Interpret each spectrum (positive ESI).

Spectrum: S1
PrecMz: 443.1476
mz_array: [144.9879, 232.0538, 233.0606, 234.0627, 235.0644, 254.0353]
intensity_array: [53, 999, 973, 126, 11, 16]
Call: Ion formula C26H20N4NaO2+; adduct and structure open. Another ion of the same compound would help confirm this. RT = 16 s

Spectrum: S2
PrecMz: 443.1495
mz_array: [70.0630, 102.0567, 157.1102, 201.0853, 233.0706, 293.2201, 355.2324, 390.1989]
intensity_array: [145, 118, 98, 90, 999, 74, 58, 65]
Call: Likely Pyocyanin, C[n+]1c2ccccc2nc2c([O-])cccc21 (C13H10N2O, [2M+Na]+). Another ion of the same compound would help confirm this. RT = 145 s.
Peak formulas, by exact mass: m/z 233.0706 C15H9N2O+

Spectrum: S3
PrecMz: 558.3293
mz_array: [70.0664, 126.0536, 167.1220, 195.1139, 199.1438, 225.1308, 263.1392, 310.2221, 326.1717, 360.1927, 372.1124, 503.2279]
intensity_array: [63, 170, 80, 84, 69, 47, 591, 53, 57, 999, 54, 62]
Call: [M+H]+ of C29H43N5O6; probably CC(C)C(N)C(=O)NC(C(=O)N1CCCC1C(=O)N1CCCC1C(=O)NC(Cc1ccccc1)C(=O)O)C(C)C or a near isomer. Class: Polypeptides. RT = 199 s.
Chance of each structure for C29H43N5O6 [M+H]+: CC(C)C(N)C(=O)NC(C(=O)N1CCCC1C(=O)N1CCCC1C(=O)NC(Cc1ccccc1)C(=O)O)C(C)C 0.76 | none of these 0.24
Peak formulas, by exact mass: m/z 126.0536 C4H6N4O+• | m/z 199.1438 C10H19N2O2+ | m/z 263.1392 C14H19N2O3+ | m/z 360.1927 C21H28O5+•

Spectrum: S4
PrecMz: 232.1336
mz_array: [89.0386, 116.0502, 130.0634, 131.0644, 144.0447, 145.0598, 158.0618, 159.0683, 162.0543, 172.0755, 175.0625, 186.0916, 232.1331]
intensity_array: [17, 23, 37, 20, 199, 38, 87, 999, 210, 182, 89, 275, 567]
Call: [M+H]+ of C14H17NO2; best candidate, uncertain: 1-hydroxy-2-pentylquinolin-4-one, CCCCCc1cc(=O)c2ccccc2n1O. Class: Quinolines and derivatives. RT = 263 s.
Chance of each structure for C14H17NO2 [M+H]+: 1-hydroxy-2-pentylquinolin-4-one, CCCCCc1cc(=O)c2ccccc2n1O 0.58 | none of these 0.42
Peak formulas, by exact mass: m/z 144.0447 C9H6NO+ (loss of C5H12O) | m/z 159.0683 C10H9NO+• | m/z 162.0543 C9H8NO2+ (loss of C5H10) | m/z 172.0755 C11H10NO+ (loss of C3H8O) | m/z 186.0916 C12H12NO+ (loss of C2H6O) | m/z 232.1331 precursor

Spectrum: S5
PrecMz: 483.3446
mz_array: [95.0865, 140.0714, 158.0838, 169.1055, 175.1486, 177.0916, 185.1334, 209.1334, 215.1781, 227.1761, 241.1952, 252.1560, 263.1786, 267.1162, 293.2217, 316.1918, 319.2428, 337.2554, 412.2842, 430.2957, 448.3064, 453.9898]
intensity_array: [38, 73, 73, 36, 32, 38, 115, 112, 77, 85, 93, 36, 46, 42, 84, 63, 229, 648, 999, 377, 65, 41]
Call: [M+NH4]+ of C26H43NO6; best candidate, uncertain: glycocholic acid, CC(CCC(=O)NCC(=O)O)C1CCC2C3C(O)CC4CC(O)CCC4(C)C3CC(O)C12C. RT = 286 s.
Chance of each structure for C26H43NO6 [M+NH4]+: glycocholic acid, CC(CCC(=O)NCC(=O)O)C1CCC2C3C(O)CC4CC(O)CCC4(C)C3CC(O)C12C 0.67 | glycohyocholic acid, CC(CCC(=O)NCC(=O)O)C1CCC2C3C(O)C(O)C4CC(O)CCC4(C)C3CCC12C 0.05 | none of these 0.28
Peak formulas, by exact mass: m/z 227.1761 C12H23N2O2+ | m/z 241.1952 C18H25+ | m/z 263.1786 C20H23+ | m/z 293.2217 C17H29N2O2+ | m/z 319.2428 C24H31+ | m/z 412.2842 C26H38NO3+ (loss of H9NO3) | m/z 430.2957 C26H40NO4+ (loss of 2 H2O + NH3) | m/z 448.3064 C26H42NO5+ (loss of H2O + NH3)

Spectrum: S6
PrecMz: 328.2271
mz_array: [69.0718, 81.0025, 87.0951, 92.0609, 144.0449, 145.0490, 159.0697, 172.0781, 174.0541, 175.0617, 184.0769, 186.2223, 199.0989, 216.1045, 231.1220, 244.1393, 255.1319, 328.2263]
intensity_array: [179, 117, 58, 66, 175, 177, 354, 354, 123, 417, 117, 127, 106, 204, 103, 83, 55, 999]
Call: Ion C21H30NO2+, likely [M+H]+ of C21H29NO2; structure open. RT = 413 s

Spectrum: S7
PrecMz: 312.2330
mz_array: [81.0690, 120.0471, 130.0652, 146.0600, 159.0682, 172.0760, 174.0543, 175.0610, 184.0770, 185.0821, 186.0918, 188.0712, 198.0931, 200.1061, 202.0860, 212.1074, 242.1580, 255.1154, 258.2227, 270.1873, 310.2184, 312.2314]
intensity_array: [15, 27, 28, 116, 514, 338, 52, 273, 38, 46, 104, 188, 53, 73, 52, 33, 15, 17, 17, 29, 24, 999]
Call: Ion formula probably C21H30NO+. RT = 416 s.
Chance of each structure for C21H29NO [M+H]+: 2-(3'-(2'-hexylcyclopropyl)propyl)-4-hydroxyquinoline, CCCCCCC1CC1CCCc1cc(=O)c2ccccc2[nH]1 0.15 | CCCCCCC=CCCCCc1cc(=O)c2ccccc2[nH]1 (in silico) 0.06 | none of these 0.79
Peak formulas, by exact mass: m/z 130.0652 C9H8N+ | m/z 146.0600 C9H8NO+ | m/z 159.0682 C10H9NO+• | m/z 172.0760 C11H10NO+ | m/z 186.0918 C12H12NO+ | m/z 200.1061 C13H14NO+ | m/z 212.1074 C14H14NO+ | m/z 312.2314 precursor

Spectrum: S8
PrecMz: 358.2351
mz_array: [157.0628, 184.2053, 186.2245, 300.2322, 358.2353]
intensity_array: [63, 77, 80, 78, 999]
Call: Ion C20H33NNaO3+, likely [M+Na]+ of C20H33NO3; structure open. RT = 424 s.
Chance of each structure for C20H33NO3 [M+Na]+: Oxeladin, CCN(CC)CCOCCOC(=O)C(CC)(CC)c1ccccc1 0.27 | none of these 0.73
Peak formulas, by exact mass: m/z 157.0628 C9H10NaO+ | m/z 184.2053 C12H26N+ | m/z 300.2322 C20H30NO+ (loss of H3NaO2) | m/z 358.2353 precursor

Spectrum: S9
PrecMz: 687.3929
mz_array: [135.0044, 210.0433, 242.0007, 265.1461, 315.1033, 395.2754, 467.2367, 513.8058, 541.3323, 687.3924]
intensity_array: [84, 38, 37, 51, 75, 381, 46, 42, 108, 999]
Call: Ion formula probably C33H60NaO13+. RT = 425 s.
Peak formulas, by exact mass: m/z 135.0044 C5H4NaO3+ | m/z 395.2754 C21H40NaO5+ | m/z 541.3323 C27H50NaO9+ | m/z 687.3924 precursor

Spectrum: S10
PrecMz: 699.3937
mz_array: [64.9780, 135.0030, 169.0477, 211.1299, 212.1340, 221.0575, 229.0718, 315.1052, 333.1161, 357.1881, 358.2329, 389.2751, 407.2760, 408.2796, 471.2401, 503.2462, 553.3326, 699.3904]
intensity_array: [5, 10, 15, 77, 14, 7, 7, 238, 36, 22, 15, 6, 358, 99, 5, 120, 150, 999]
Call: Ion C34H60NaO13+, likely [M+Na]+ of C34H60O13; structure open. RT = 427 s.
Chance of each structure for C34H60O13 [M+Na]+: CCCCCCCC=CC(CC(=O)O)OC(=O)CC(CCCCCCC)OC1OC(C)C(O)C(O)C1OC1OC(C)C(O)C(O)C1O (in silico) 0.12 | none of these 0.88
Peak formulas, by exact mass: m/z 169.0477 C6H10NaO4+ | m/z 211.1299 C10H20NaO3+ | m/z 315.1052 C12H20NaO8+ | m/z 333.1161 C12H22NaO9+ | m/z 357.1881 C16H30NaO7+ | m/z 407.2760 C22H40NaO5+ | m/z 553.3326 C28H50NaO9+ | m/z 699.3904 precursor

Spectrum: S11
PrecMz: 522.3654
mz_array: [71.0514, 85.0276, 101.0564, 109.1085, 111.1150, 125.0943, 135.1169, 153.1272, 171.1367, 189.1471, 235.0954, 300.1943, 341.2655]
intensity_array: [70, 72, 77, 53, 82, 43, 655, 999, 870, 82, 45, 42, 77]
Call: Tentatively Rha-C10-C10, CCCCCCCC(CC(=O)O)OC(=O)CC(CCCCCCC)OC1OC(C)C(O)C(O)C1O or a related isomer (C26H48O9, [M+NH4]+). Another ion of the same compound would help confirm this. RT = 438 s.
Peak formulas, by exact mass: m/z 85.0276 C4H5O2+ | m/z 135.1169 C10H15+ | m/z 153.1272 C10H17O+ | m/z 171.1367 C10H19O2+ | m/z 235.0954 C13H15O4+

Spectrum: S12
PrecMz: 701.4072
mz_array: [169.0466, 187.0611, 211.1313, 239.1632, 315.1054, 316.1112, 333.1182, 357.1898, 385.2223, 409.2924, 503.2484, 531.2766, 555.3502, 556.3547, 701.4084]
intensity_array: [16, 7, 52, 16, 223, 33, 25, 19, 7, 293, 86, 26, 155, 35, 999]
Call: Tentatively CCCCCCCCCC(CC(=O)O)OC(=O)CC(CCCCCCC)OC1OC(C)C(O)C(O)C1OC1OC(C)C(O)C(O)C1O or a related isomer (C34H62O13, [M+Na]+). RT = 445 s.
Chance of each structure for C34H62O13 [M+Na]+: CCCCCCCCCC(CC(=O)O)OC(=O)CC(CCCCCCC)OC1OC(C)C(O)C(O)C1OC1OC(C)C(O)C(O)C1O 0.38 | none of these 0.62
Peak formulas, by exact mass: m/z 169.0466 C6H10NaO4+ | m/z 239.1632 C14H23O3+ | m/z 315.1054 C12H20NaO8+ | m/z 333.1182 C14H21O9+ | m/z 357.1898 C18H29O7+ | m/z 409.2924 C22H42NaO5+ | m/z 503.2484 C24H39O11+ | m/z 531.2766 C24H44NaO11+ | m/z 555.3502 C28H52NaO9+ | m/z 701.4084 precursor

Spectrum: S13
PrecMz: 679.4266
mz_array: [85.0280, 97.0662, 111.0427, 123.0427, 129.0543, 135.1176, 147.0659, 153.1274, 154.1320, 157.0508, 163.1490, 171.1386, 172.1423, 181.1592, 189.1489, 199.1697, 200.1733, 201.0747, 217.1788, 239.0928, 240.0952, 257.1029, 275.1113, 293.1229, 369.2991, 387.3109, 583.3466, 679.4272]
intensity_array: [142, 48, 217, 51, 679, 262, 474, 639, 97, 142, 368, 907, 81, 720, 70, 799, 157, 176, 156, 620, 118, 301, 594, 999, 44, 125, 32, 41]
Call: Tentatively CCCCCCCCCC(CC(=O)OC(CCCCCCC)CC(=O)O)OC1OC(C)C(O)C(O)C1OC1OC(C)C(O)C(O)C1O or a related isomer (C34H62O13, [M+H]+). RT = 446 s.
Chance of each structure for C34H62O13 [M+H]+: CCCCCCCCCC(CC(=O)OC(CCCCCCC)CC(=O)O)OC1OC(C)C(O)C(O)C1OC1OC(C)C(O)C(O)C1O 0.18 | CCCCCCCCCC(CC(=O)O)OC(=O)CC(CCCCCCC)OC1OC(C)C(O)C(O)C1OC1OC(C)C(O)C(O)C1O 0.14 | none of these 0.68
Peak formulas, by exact mass: m/z 85.0280 C4H5O2+ | m/z 129.0543 C6H9O3+ | m/z 135.1176 C10H15+ | m/z 147.0659 C6H11O4+ | m/z 153.1274 C10H17O+ | m/z 171.1386 C10H19O2+ | m/z 181.1592 C12H21O+ | m/z 189.1489 C10H21O3+ | m/z 199.1697 C12H23O2+ | m/z 201.0747 C9H13O5+ | m/z 217.1788 C12H25O3+ | m/z 275.1113 C12H19O7+ | m/z 293.1229 C12H21O8+ | m/z 369.2991 C22H41O4+ | m/z 387.3109 C22H43O5+ | m/z 679.4272 precursor

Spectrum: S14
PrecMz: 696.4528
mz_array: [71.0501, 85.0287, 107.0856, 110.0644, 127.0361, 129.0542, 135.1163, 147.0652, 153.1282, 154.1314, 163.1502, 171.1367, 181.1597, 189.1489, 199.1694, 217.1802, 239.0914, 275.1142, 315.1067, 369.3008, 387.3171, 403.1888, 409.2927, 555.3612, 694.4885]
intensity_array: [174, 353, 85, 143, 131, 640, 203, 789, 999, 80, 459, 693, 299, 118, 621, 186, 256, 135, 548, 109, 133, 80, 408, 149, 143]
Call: Tentatively CCCCCCCCCC(CC(=O)OC(CCCCCCC)CC(=O)O)OC1OC(C)C(O)C(O)C1OC1OC(C)C(O)C(O)C1O or a related isomer (C34H62O13, [M+NH4]+). RT = 446 s.
Chance of each structure for C34H62O13 [M+NH4]+: CCCCCCCCCC(CC(=O)O)OC(=O)CC(CCCCCCC)OC1OC(C)C(O)C(O)C1OC1OC(C)C(O)C(O)C1O 0.06 | CCCCCCCCCC(CC(=O)OC(CCCCCCC)CC(=O)O)OC1OC(C)C(O)C(O)C1OC1OC(C)C(O)C(O)C1O 0.06 | none of these 0.88
Peak formulas, by exact mass: m/z 85.0287 C4H5O2+ | m/z 107.0856 C8H11+ | m/z 129.0542 C6H9O3+ | m/z 135.1163 C10H15+ | m/z 147.0652 C6H11O4+ | m/z 153.1282 C10H17O+ | m/z 171.1367 C10H19O2+ | m/z 189.1489 C10H21O3+ | m/z 199.1694 C12H23O2+ | m/z 217.1802 C12H25O3+ | m/z 239.0914 C12H15O5+ | m/z 275.1142 C15H17NO4+• | m/z 315.1067 C14H19O8+ | m/z 369.3008 C22H41O4+

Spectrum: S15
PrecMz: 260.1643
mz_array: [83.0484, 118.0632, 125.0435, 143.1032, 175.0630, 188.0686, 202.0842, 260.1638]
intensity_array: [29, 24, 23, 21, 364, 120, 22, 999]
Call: Likely 2-heptyl-3-hydroxy-4(1H)-Quinolone, CCCCCCCc1nc2ccccc2c(O)c1O (C16H21NO2, [M+H]+). Class: Quinolines and derivatives. RT = 475 s.
Chance of each structure for C16H21NO2 [M+H]+: 2-heptyl-3-hydroxy-4(1H)-Quinolone, CCCCCCCc1nc2ccccc2c(O)c1O 0.71 | none of these 0.29
Peak formulas, by exact mass: m/z 83.0484 C5H7O+ | m/z 175.0630 C10H9NO2+• | m/z 260.1638 precursor

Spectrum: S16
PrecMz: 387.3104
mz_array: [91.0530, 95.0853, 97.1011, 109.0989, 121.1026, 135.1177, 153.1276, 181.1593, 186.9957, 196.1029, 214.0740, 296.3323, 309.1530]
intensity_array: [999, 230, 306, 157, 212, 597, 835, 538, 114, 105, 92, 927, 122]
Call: Small ions: 153.1276 C10H17O+, 97.1011 C7H13+, 95.0853 C7H11+. No confident formula. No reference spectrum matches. RT = 483 s

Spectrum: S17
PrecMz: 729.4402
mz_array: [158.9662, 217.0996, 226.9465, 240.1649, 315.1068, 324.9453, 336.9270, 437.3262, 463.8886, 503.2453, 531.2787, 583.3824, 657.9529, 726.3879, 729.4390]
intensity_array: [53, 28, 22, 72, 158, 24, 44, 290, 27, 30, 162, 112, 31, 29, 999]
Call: Ion C36H66NaO13+, likely [M+Na]+ of C36H66O13; structure open. A better scan would help confirm this. RT = 490 s.
Chance of each structure for C36H66O13 [M+Na]+: CCCCCCCCCC(CC(=O)O)OC(=O)CC(CCCCCCCCC)OC1OC(C)C(O)C(O)C1OC1OC(C)C(O)C(O)C1O 0.39 | none of these 0.61
Peak formulas, by exact mass: m/z 315.1068 C14H19O8+ | m/z 437.3262 C26H45O5+ | m/z 503.2453 C22H40NaO11+ | m/z 729.4390 precursor

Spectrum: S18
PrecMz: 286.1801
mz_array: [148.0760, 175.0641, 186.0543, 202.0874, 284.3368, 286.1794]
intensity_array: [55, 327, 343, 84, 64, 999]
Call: Ion formula probably C18H24NO2+. RT = 505 s

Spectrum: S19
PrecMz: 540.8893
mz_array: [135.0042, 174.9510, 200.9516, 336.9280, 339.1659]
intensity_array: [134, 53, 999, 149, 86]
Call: Likely inorganic or metal-containing ion. RT = 516 s

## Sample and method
Organism or sample type: Pseudomonas aeruginosa
Acquired on: impact HD
Preparation in this study: Static 48 h culture at 37 C in SCFM2; extracted with ethyl acetate:methanol, resuspended in methanol; Kinetex C18 UPLC, 9 min water-acetonitrile gradient, Bruker maXis II qTOF, positive ESI data-dependent MS/MS.
Run details: medium: dialyzed bovine submaxillary mucin SCFM2 artificial sputum medium; time: 48 h; strain: PAO1; origin: laboratory strain; extract: ethyl acetate:methanol 1:1
Dataset: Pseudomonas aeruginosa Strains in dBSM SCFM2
